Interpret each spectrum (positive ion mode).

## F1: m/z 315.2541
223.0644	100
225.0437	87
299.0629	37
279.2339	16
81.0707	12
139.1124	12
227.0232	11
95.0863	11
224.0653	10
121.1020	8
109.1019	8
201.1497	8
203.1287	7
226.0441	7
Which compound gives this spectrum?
Neutral losses: 2 H2O to 279.2339. The ion is C18H35O4+. Some main peaks are unassigned, so the spectrum may be mixed. tR 19.4 min.

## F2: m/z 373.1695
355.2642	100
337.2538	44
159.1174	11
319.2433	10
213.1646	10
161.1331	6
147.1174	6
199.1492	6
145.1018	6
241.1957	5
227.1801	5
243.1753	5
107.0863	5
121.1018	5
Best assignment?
Small ions: 161.1331 C12H17+, 159.1174 C12H15+, 147.1174 C11H15+, 145.1018 C11H13+. tR 19.4 min.

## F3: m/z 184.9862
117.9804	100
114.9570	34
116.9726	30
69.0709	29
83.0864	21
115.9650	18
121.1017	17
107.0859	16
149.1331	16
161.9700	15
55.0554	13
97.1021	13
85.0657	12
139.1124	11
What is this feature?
Unassigned. tR 19.5 min.

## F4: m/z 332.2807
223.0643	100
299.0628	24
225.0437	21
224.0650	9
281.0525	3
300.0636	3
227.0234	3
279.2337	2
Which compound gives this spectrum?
Reads as siloxane background ion. tR 19.5 min.

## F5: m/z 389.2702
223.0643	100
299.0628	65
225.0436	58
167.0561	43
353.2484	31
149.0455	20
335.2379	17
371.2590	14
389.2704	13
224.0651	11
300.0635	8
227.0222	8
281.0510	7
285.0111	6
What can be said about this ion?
Reads as siloxane background ion. tR 19.5 min.

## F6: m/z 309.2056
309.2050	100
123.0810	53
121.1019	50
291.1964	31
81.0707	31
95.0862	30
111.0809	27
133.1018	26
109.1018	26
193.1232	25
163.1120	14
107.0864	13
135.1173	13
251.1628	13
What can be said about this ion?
Neutral losses: H2O to 291.1964. Formula candidates: C18H29O4+ (score 0.88, explains 92%). Assuming C18H29O4+: main product ions: 123.0810 C8H11O+, 121.1019 C9H13+. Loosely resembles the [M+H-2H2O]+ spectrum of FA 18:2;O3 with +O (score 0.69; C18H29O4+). tR 19.5 min.

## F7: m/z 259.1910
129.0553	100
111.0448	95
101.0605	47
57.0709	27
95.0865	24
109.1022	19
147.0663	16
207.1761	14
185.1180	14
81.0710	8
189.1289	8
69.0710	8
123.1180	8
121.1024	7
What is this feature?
Likely Mono(2-ethylhexyl) adipate, CCCCC(CC)COC(=O)CCCCC(=O)O or a close isomer (C14H26O4, [M+H]+). Class: Fatty Acyls. tR 19.5 min.
Structure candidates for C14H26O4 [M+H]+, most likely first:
Mono(2-ethylhexyl) adipate, CCCCC(CC)COC(=O)CCCCC(=O)O, p=38%
Diisobutyl adipate, CC(C)COC(=O)CCCCC(=O)OCC(C)C, p=4%
something else, p=58%

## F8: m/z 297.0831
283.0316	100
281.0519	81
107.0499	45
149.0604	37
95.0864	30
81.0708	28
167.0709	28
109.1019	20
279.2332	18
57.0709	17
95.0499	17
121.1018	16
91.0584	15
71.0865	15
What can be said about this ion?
Reads as metal adduct ion. This scan alone may not settle the call. tR 19.5 min.

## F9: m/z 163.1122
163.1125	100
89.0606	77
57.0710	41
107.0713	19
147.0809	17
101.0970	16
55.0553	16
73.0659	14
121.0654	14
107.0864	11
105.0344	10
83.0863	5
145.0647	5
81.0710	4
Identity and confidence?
Neutral losses: C3H6 to 121.0654. Peaks explained: 147.0809 C10H11O+, 57.0710 C4H9+. The ion is C11H15O+. Possibly formed in the source. tR 19.6 min.

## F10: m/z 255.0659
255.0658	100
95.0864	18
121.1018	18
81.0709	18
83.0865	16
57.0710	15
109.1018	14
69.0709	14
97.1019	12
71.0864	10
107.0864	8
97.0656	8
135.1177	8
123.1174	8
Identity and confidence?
Small ions: 97.0656 C6H9O+, 83.0865 C6H11+, 81.0709 C6H9+, 71.0864 C5H11+, 69.0709 C5H9+, 57.0710 C4H9+. tR 19.6 min.

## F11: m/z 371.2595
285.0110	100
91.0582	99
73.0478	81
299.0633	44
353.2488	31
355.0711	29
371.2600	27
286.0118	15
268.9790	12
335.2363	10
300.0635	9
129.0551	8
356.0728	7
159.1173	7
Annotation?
Reads as siloxane background ion. tR 19.6 min.

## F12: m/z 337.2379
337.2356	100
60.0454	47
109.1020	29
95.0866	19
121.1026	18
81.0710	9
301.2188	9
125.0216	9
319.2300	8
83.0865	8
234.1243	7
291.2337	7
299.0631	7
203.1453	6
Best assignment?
Neutral losses: CH2O2 to 291.2337. Small ions: 121.1026 C9H13+, 109.1020 C8H13+, 95.0866 C7H11+, 83.0865 C6H11+, 81.0710 C6H9+, 60.0454 C2H6NO+. tR 19.6 min.

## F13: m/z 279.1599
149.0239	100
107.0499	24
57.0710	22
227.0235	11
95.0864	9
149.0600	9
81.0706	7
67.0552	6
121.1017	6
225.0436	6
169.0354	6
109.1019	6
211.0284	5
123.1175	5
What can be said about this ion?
Fragments: 149.0239 C8H5O3+, 107.0499 C7H7O+, 95.0864 C7H11+, 57.0710 C4H9+. Likely formula C16H22O4 ([M+H]+, ion C16H23O4+). Class: Benzene and substituted derivatives. tR 19.6 min.
Structure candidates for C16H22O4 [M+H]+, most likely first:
Dibutyl phthalate, CCCCOC(=O)c1ccccc1C(=O)OCCCC, p=16%
Diisobutyl phthalate, CC(C)COC(=O)c1ccccc1C(=O)OCC(C)C, p=4%
Octyl hydrogen phthalate, CCCCCCCCOC(=O)c1ccccc1C(=O)O, p=4%
MEHP, CCCCC(CC)COC(=O)c1ccccc1C(=O)O, p=3%
something else, p=73%

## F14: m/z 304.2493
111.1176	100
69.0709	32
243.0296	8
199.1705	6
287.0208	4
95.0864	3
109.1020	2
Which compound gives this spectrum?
Likely 2,2,4-Trimethyl-1,3-pentadienol diisobutyrate, CC(C)C(=O)OCC(C)(C)C(OC(=O)C(C)C)C(C)C (C16H30O4, [M+NH4]+). Class: Carboxylic acids and derivatives. tR 19.6 min.
Structure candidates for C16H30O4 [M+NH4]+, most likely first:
2,2,4-Trimethyl-1,3-pentadienol diisobutyrate, CC(C)C(=O)OCC(C)(C)C(OC(=O)C(C)C)C(C)C, p=85%
(3-butanoyloxy-2,2,4-trimethylpentyl) butanoate, CCCC(=O)OCC(C)(C)C(OC(=O)CCC)C(C)C, p=4%
something else, p=11%

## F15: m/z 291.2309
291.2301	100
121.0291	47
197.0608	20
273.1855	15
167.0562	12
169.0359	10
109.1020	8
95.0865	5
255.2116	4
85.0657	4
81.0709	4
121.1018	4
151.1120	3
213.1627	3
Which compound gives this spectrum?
The ion is C17H32NaO2+. Another ion of the same compound would help confirm this. tR 19.7 min.

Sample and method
Species: Mus musculus
Instrument: Q-Exactive
Study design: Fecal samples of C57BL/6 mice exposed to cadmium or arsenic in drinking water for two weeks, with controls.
This injection: time: 2 weeks exposure; medium: drinking water; method: nanoLC Q-Exactive positive DDA; strain: C57BL/6; material: feces
Dataset: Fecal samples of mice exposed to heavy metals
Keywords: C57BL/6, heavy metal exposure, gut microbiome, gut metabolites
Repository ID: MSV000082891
